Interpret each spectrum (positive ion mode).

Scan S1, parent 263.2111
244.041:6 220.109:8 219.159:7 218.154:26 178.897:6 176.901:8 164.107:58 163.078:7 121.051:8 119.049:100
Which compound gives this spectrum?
Neutral losses: C2H7N to 218.154. Candidate ion formulas, none certain: C16H27N2O+ (61% of fragment height). Top candidate: [M+H]+ of C16H26N2O. Assuming C16H27N2O+: peaks explained: 218.154 C14H20NO+, 164.107 C10H14NO+, 119.049 C8H7O+. Elutes at 1.4 min.

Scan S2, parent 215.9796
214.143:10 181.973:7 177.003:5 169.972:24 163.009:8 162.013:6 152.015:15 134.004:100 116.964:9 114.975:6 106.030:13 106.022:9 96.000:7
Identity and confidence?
Likely formula C7H5NO3S2 ([M+H]+, ion C7H6NO3S2+). Elutes at 1.8 min.

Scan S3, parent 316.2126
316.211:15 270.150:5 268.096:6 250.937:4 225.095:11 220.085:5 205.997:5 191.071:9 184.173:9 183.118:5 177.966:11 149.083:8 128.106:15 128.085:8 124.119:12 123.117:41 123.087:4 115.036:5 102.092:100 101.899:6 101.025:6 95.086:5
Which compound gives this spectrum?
Best ion formula, uncertain: C16H30NO5+. This scan alone may not settle the call. Elutes at 2.3 min.
Peaks: 316.211 C16H30NO5+ (precursor); 183.118 C14H15+ (C2H15NO5 lost); 128.106 C7H14NO+ (C9H16O4 lost); 123.117 C9H15+ (C7H15NO5 lost); 102.092 C5H12NO+; 95.086 C7H11+

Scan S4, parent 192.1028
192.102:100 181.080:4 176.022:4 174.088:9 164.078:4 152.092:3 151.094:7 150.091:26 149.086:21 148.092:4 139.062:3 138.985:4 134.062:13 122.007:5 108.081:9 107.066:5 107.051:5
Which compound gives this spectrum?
Composition C11H14NO2+; not identified further. Elutes at 2.4 min.

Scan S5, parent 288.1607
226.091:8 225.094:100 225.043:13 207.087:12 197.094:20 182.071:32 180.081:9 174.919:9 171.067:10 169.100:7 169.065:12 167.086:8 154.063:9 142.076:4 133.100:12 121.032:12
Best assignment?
Composition C17H22NO3+; not identified further. This scan alone may not settle the call. Some main peaks are unassigned, so the spectrum may be mixed. Elutes at 2.5 min.

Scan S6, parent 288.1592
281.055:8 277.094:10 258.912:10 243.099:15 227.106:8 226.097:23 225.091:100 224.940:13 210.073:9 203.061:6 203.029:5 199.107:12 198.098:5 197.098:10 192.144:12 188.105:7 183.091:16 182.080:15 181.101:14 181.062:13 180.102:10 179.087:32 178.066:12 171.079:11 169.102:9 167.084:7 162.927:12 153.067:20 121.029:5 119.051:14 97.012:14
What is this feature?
Composition C17H22NO3+; not identified further. Elutes at 2.5 min.

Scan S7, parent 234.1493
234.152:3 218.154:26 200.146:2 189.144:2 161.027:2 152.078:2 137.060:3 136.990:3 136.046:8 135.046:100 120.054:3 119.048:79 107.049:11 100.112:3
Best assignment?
Best ion formula, uncertain: C14H20NO2+. This scan alone may not settle the call. Elutes at 2.8 min.

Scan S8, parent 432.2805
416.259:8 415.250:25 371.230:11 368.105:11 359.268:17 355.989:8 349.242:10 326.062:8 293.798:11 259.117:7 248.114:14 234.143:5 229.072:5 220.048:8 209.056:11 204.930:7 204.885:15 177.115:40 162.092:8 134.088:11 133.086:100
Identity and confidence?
Best ion formula, uncertain: C18H42NO10+. This spectrum alone may not be enough to confirm it. Elutes at 2.9 min.
Peaks: 415.250 C18H39O10+ (NH3 lost); 371.230 C16H35O9+ (C2H7NO lost); 229.072 C10H13O6+; 162.092 C10H12NO+; 133.086 C6H13O3+

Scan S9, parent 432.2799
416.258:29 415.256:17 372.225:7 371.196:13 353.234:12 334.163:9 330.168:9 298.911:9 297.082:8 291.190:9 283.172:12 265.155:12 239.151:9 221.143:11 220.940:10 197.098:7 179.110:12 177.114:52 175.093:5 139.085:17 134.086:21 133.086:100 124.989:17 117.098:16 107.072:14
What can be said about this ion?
Best ion formula, uncertain: C18H42NO10+. This spectrum alone may not be enough to confirm it. Elutes at 2.9 min.
Peaks: 415.256 C18H39O10+ (NH3 lost); 372.225 C15H34NO9+ (C3H8O lost); 239.151 C10H23O6+ (C8H19NO4 lost); 197.098 C14H13O+; 133.086 C6H13O3+; 107.072 C4H11O3+

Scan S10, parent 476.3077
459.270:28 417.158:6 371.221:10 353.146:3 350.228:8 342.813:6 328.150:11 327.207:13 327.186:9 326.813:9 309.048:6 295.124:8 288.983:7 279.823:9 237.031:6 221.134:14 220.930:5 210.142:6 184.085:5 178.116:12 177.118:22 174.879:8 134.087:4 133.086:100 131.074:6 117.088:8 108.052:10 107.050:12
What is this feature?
[M+NH4]+ of C20H42O11, probably decaethylene glycol, OCCOCCOCCOCCOCCOCCOCCOCCOCCOCCO. Elutes at 3.0 min.
Structure candidates for C20H42O11 [M+NH4]+, most likely first: decaethylene glycol, OCCOCCOCCOCCOCCOCCOCCOCCOCCOCCO (0.85); none of these (0.15)
Peaks: 221.134 C17H17+; 133.086 C6H13O3+ (*CCOCCOCCO); 107.050 C7H7O+

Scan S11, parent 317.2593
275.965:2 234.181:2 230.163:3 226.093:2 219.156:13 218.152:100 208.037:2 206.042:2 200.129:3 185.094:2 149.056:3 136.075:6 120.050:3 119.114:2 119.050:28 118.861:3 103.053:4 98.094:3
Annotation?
Candidate ion formulas, none certain: C20H33N2O+ (45% of fragment height). Elutes at 3.0 min.

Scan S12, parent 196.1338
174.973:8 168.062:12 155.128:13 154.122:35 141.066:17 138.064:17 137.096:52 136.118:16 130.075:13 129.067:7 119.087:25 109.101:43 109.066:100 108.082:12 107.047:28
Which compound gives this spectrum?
Composition C11H18NO2+; not identified further. This scan alone may not settle the call. Elutes at 3.0 min.
Peaks: 154.122 C9H16NO+ (C2H2O lost); 137.096 C9H13O+ (C2H5NO lost); 109.101 C8H13+ (C3H5NO2 lost); 109.066 C7H9O+ (C4H9NO lost); 108.082 C7H10N+ (C4H8O2 lost)

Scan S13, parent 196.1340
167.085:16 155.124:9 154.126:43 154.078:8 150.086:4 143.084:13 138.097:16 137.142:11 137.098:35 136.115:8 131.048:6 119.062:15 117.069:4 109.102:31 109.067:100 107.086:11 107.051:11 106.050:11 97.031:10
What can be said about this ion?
Composition C11H18NO2+; not identified further. This scan alone may not settle the call. Some main peaks are unassigned, so the spectrum may be mixed. Elutes at 3.0 min.

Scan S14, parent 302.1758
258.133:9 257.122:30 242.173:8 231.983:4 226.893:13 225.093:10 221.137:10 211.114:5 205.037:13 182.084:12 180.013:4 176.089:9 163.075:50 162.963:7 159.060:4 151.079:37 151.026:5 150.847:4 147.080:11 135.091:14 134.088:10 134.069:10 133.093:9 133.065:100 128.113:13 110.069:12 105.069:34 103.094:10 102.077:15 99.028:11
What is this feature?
Candidate ion formulas, none certain: C15H28NO3S+ (56% of fragment height). Elutes at 3.1 min.

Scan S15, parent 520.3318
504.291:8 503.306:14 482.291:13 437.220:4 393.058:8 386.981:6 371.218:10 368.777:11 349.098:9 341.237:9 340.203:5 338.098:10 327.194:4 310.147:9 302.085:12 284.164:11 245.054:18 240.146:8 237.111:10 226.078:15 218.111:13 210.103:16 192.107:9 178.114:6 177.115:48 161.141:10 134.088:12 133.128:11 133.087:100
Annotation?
Best ion formula, uncertain: C22H50NO12+. Elutes at 3.1 min.
Peaks: 503.306 C22H47O12+ (NH3 lost); 284.164 C18H22NO2+; 240.146 C9H22NO6+; 237.111 C13H17O4+

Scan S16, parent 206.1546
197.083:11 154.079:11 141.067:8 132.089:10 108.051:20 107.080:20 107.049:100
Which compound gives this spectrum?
Best ion formula, uncertain: C13H20NO+. This scan alone may not settle the call. Elutes at 3.1 min.
Peaks: 107.049 C7H7O+ (C6H13N lost)

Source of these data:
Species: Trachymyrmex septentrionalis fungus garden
Instrument: maXis
Study design: Fungus garden extracts from Trachymyrmex septentrionalis ant colonies were profiled by LC-MS/MS to test an ion identity networking workflow. The design is observational across colonies, with methanol blanks and a standard mix.
Preparation in this study: Fungus gardens extracted with dichloromethane:methanol 2:1; UltiMate 3000 UPLC, Kinetex C18 1.7 um 50x2.1 mm column, maXis Q-TOF, ESI positive.
Latitude and longitude as deposited: 35.88 N, 78.76 W
Material: fungus garden
Method: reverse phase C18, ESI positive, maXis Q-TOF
Extract: dichloromethane-methanol 2:1
Title: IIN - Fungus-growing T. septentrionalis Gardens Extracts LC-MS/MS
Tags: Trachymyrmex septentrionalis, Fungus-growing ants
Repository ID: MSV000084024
